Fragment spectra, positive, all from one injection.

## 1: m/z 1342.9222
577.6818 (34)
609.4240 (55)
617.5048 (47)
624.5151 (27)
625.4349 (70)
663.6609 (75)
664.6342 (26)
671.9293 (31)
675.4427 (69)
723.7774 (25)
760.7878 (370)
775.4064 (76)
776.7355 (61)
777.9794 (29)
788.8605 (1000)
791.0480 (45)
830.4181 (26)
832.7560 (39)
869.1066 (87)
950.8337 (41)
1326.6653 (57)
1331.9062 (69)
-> The ion is C84H130NO8P2+. Another ion of the same compound would help confirm this. Much of the strong signal is not assigned to this ion. RT 59.2 min.

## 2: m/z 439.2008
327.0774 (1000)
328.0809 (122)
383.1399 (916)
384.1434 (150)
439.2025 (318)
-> Likely formula C26H31O4P ([M+H]+, ion C26H32O4P+). RT 59.3 min.
Ranked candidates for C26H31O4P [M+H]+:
- bis(4-tert-butylphenyl) phenyl phosphate, CC(C)(C)c1ccc(OP(=O)(Oc2ccccc2)Oc2ccc(C(C)(C)C)cc2)cc1 (0.30)
- bis(2-tert-butylphenyl) phenyl phosphate, CC(C)(C)c1ccccc1OP(=O)(Oc1ccccc1)Oc1ccccc1C(C)(C)C (0.12)
- (2,4-ditert-butylphenyl) diphenyl phosphate, CC(C)(C)c1ccc(OP(=O)(Oc2ccccc2)Oc2ccccc2)c(C(C)(C)C)c1 (0.03)
- not listed (0.55)
Peak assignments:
- m/z 327.0774 C18H16O4P+ loss of C8H16
- m/z 383.1399 C22H24O4P+ loss of C4H8
- m/z 439.2025 C26H32O4P+ precursor

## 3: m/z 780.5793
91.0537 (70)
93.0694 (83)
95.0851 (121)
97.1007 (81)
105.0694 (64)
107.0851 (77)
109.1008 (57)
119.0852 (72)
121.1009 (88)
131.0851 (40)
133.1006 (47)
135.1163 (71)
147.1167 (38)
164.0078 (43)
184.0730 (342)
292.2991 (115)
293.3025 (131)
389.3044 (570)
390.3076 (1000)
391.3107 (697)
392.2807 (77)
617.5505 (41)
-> Best ion formula, uncertain: C45H81NO7P+. The selected precursor is its M+2 isotope peak. RT 58.3 min.

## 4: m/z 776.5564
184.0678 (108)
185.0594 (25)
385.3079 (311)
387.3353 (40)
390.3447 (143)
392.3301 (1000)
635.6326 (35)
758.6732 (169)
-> Best ion formula, uncertain: C45H79NO7P+. A better scan would help confirm this. RT 58.0 min.
Peak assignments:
- m/z 385.3079 C26H41O2+
- m/z 392.3301 C28H42N+

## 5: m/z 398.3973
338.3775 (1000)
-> Likely formula C25H51NO2 ([M+H]+, ion C25H52NO2+). A better scan would help confirm this. RT 58.0 min.
Peak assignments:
- m/z 338.3775 C23H48N+ loss of C2H4O2

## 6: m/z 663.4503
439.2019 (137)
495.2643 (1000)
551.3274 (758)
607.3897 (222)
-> Likely Tris(2,4-di-tert-butylphenyl)phosphate, CC(C)(C)c1ccc(OP(=O)(Oc2ccc(C(C)(C)C)cc2C(C)(C)C)Oc2ccc(C(C)(C)C)cc2C(C)(C)C)c(C(C)(C)C)c1 or a close isomer (C42H63O4P, [M+H]+). Class: Organic phosphoric acids and derivatives. RT 59.1 min.
Ranked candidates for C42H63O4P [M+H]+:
- Tris(2,4-di-tert-butylphenyl)phosphate, CC(C)(C)c1ccc(OP(=O)(Oc2ccc(C(C)(C)C)cc2C(C)(C)C)Oc2ccc(C(C)(C)C)cc2C(C)(C)C)c(C(C)(C)C)c1 (0.40)
- tris(3,5-ditert-butylphenyl) phosphate, CC(C)(C)c1cc(OP(=O)(Oc2cc(C(C)(C)C)cc(C(C)(C)C)c2)Oc2cc(C(C)(C)C)cc(C(C)(C)C)c2)cc(C(C)(C)C)c1 (0.04)
- not listed (0.56)
Peak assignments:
- m/z 439.2019 C26H32O4P+
- m/z 495.2643 C30H40O4P+ loss of C12H24
- m/z 551.3274 C34H48O4P+ loss of C8H16
- m/z 607.3897 C38H56O4P+ loss of C4H8

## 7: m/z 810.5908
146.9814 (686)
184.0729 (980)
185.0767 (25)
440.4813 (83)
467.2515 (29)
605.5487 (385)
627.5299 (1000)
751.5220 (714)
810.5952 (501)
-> Best ion formula, uncertain: C44H86NNaO8P+. A better scan would help confirm this. RT 58.9 min.
Peak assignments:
- m/z 146.9814 C2H5NaO4P+
- m/z 440.4813 C29H62NO+
- m/z 751.5220 C41H77NaO8P+ loss of C3H9N
- m/z 810.5952 C44H86NNaO8P+ precursor

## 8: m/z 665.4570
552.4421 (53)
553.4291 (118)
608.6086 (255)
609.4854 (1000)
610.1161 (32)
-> The ion is C42H64O4P+. The selected precursor is its M+2 isotope peak. RT 59.2 min.

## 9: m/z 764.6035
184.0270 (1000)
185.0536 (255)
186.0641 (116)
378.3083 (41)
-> Best ion formula, uncertain: C45H82NO8+. A better scan would help confirm this. Much of the strong signal is not assigned to this ion. RT 58.5 min.

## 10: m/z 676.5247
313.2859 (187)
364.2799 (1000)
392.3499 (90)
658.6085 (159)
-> Best ion formula, uncertain: C37H75NO7P+. RT 58.0 min.

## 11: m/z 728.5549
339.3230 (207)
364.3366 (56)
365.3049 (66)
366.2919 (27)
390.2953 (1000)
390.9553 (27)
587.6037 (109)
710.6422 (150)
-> Best ion formula, uncertain: C41H79NO7P+. A better scan would help confirm this. RT 58.4 min.

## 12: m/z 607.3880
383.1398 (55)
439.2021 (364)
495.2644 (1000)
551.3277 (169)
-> Likely formula C38H55O4P ([M+H]+, ion C38H56O4P+). RT 59.2 min.
Ranked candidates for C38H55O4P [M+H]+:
- CC(C)(C)c1ccc(OP(=O)(Oc2ccc(C(C)(C)C)cc2C(C)(C)C)Oc2ccc(C(C)(C)C)cc2C(C)(C)C)cc1 (in silico) (0.16)
- (2-tert-butylphenyl) bis(2,4-ditert-butylphenyl) phosphate, CC(C)(C)c1ccc(OP(=O)(Oc2ccccc2C(C)(C)C)Oc2ccc(C(C)(C)C)cc2C(C)(C)C)c(C(C)(C)C)c1 (0.04)
- not listed (0.80)
Peak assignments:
- m/z 383.1398 C22H24O4P+
- m/z 439.2021 C26H32O4P+ loss of C12H24
- m/z 495.2644 C30H40O4P+ loss of C8H16
- m/z 551.3277 C34H48O4P+ loss of C4H8

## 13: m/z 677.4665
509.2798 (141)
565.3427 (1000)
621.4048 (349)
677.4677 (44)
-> Best ion formula, uncertain: C43H66O4P+. RT 59.0 min.
Peak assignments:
- m/z 509.2798 C31H42O4P+ loss of C12H24
- m/z 565.3427 C35H50O4P+ loss of C8H16
- m/z 621.4048 C39H58O4P+ loss of C4H8
- m/z 677.4677 C43H66O4P+ precursor

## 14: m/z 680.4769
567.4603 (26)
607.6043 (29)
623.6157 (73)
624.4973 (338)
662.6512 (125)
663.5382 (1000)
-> The ion is C42H67NO4P+. Another ion of the same compound would help confirm this. Much of the strong signal is not assigned to this ion. RT 59.2 min.

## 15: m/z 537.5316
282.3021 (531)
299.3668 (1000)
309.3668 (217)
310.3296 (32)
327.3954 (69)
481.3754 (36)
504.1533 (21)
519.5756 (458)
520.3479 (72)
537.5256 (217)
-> The ion is C34H69N2O2+. A better scan would help confirm this. RT 58.3 min.

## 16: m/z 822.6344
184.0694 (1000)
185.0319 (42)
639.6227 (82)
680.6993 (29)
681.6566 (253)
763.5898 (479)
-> Best ion formula, uncertain: C48H89NO7P+. A better scan would help confirm this. RT 57.9 min.

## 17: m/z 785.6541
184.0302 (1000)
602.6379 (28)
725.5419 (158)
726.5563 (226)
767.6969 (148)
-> Probably SM 40:2;O2, C45H89N2O6P, as [M+H]+. A better scan would help confirm this. RT 58.3 min.

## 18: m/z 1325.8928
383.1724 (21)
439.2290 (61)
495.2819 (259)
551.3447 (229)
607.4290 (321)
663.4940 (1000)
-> Best ion formula, uncertain: C84H127O8P2+. Another ion of the same compound would help confirm this. Much of the strong signal is not assigned to this ion. RT 59.3 min.

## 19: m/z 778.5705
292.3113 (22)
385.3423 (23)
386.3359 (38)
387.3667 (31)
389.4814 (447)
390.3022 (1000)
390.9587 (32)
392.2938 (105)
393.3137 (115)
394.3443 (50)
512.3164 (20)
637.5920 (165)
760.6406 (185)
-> Likely formula C45H82NO8P ([M+H-H2O]+, ion C45H81NO7P+). RT 58.5 min.
Peak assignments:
- m/z 392.2938 C27H38NO+
- m/z 637.5920 C44H77O2+ loss of CH4NO5P

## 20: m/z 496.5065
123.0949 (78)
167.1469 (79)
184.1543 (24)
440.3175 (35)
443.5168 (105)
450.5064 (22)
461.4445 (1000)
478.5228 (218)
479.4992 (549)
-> Best ion formula, uncertain: C32H66NO2+. A better scan would help confirm this. Much of the strong signal is not assigned to this ion. RT 58.6 min.

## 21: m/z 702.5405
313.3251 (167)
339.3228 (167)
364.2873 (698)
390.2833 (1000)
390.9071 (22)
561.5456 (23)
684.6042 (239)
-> The ion is C39H77NO7P+. A better scan would help confirm this. RT 57.9 min.

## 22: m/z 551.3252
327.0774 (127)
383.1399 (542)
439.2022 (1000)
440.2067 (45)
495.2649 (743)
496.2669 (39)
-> [M+H]+ of C34H47O4P; best candidate, uncertain: bis(2,4-ditert-butylphenyl) phenyl phosphate, CC(C)(C)c1ccc(OP(=O)(Oc2ccccc2)Oc2ccc(C(C)(C)C)cc2C(C)(C)C)c(C(C)(C)C)c1. RT 59.3 min.
Ranked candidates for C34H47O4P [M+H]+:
- bis(2,4-ditert-butylphenyl) phenyl phosphate, CC(C)(C)c1ccc(OP(=O)(Oc2ccccc2)Oc2ccc(C(C)(C)C)cc2C(C)(C)C)c(C(C)(C)C)c1 (0.55)
- not listed (0.45)
Peak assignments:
- m/z 327.0774 C18H16O4P+
- m/z 383.1399 C22H24O4P+ loss of C12H24
- m/z 439.2022 C26H32O4P+ loss of C8H16
- m/z 495.2649 C30H40O4P+ loss of C4H8

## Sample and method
Source: Homo sapiens
MS platform: LTQ Orbitrap Velos
Sample: extract: MPLEx chloroform phase (lipids); material: primary human microvascular endothelial cells; treatment: icMERS-CoV infection; time: 12 h; method: lipidomics, positive mode, HSS T3 column, LTQ Orbitrap Velos
Project: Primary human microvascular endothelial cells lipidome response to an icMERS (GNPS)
